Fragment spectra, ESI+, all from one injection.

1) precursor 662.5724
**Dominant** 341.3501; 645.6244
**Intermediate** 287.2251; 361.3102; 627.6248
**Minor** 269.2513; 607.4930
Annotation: The ion is C41H76NO5+. A better scan would help confirm this. Some main peaks are unassigned, so the spectrum may be mixed. Retention 61.4 min.

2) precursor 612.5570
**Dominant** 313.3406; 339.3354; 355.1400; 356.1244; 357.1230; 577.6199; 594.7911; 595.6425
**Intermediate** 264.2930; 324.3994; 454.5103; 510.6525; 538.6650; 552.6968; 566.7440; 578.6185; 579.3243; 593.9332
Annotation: The ion is C37H74NO5+. A better scan would help confirm this. Some main peaks are unassigned, so the spectrum may be mixed. Retention 60.9 min.

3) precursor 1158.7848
**Dominant** 1158.7854 [C60H113NNaO18+ (precursor)]
**Intermediate** 996.7333 [C54H103NNaO13+]
**Minor** 997.7362
Annotation: [M+Na]+ of C60H113NO18; a weak lead is CCCCCCCCCCCCCC=CC(O)C(COC1OC(CO)C(O)C(OC2OC(CO)C(O)C(O)C2O)C1OC1OC(CO)C(O)C(O)C1O)NC(=O)CCCCCCCCCCCCCCCCCCCCCCC or something close to it. Class: Sphingolipids. Retention 61.4 min.
Candidates for C60H113NO18 [M+Na]+, with the chance of each: 0.28 CCCCCCCCCCCCCC=CC(O)C(COC1OC(CO)C(O)C(OC2OC(CO)C(O)C(O)C2O)C1OC1OC(CO)C(O)C(O)C1O)NC(=O)CCCCCCCCCCCCCCCCCCCCCCC | 0.09 CCCCCCCCCCCCCC=CC(O)C(COC1OC(COC2OC(CO)C(OC3OC(CO)C(O)C(O)C3O)C(O)C2O)C(O)C(O)C1O)NC(=O)CCCCCCCCCCCCCCCCCCCCCCC | 0.07 CCCCCCCCCCCCCC=CC(O)C(COC1OC(CO)C(OC2OC(CO)C(OC3OC(CO)C(O)C(O)C3O)C(O)C2O)C(O)C1O)NC(=O)CCCCCCCCCCCCCCCCCCCCCCC | 0.05 iGb3Cer d18:1/24:0, CCCCCCCCCCCCCC=CC(O)C(COC1OC(CO)C(OC2OC(CO)C(O)C(OC3OC(CO)C(O)C(O)C3O)C2O)C(O)C1O)NC(=O)CCCCCCCCCCCCCCCCCCCCCCC | 0.51 other

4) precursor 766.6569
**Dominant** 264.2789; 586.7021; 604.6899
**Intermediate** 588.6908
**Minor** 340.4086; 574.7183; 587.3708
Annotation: The ion is C46H88NO7+. A better scan would help confirm this. Some main peaks are unassigned, so the spectrum may be mixed. Retention 61.1 min.

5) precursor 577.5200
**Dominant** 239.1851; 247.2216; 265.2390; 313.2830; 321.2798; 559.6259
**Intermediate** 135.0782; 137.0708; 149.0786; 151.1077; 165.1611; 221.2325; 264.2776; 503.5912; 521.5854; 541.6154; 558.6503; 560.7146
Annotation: The ion is C37H69O4+. A better scan would help confirm this. Retention 61.0 min.

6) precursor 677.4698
**Dominant** 509.2820 [C31H42O4P+]; 565.3448 [C35H50O4P+]; 621.4075 [C39H58O4P+]
**Intermediate** 439.2041 [C26H32O4P+]
**Minor** 383.1412 [C22H24O4P+]; 495.2659
Annotation: Tentative composition C43H66O4P+. Retention 61.2 min.

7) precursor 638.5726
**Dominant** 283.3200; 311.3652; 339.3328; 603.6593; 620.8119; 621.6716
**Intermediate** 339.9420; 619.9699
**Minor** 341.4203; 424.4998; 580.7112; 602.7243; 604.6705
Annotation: Tentative composition C39H76NO5+. A better scan would help confirm this. Some main peaks are unassigned, so the spectrum may be mixed. Retention 61.3 min.

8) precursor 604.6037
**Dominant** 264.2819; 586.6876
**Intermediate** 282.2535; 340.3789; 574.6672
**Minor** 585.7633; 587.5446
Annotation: The ion is C40H78NO2+. A better scan would help confirm this. Some main peaks are unassigned, so the spectrum may be mixed. Retention 61.1 min.

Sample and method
Source: Homo sapiens
Instrument: LTQ Orbitrap Velos
Material: primary lung fibroblasts
Method: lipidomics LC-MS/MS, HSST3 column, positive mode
Treatment: mock infection (control)
Time: 0 h
Data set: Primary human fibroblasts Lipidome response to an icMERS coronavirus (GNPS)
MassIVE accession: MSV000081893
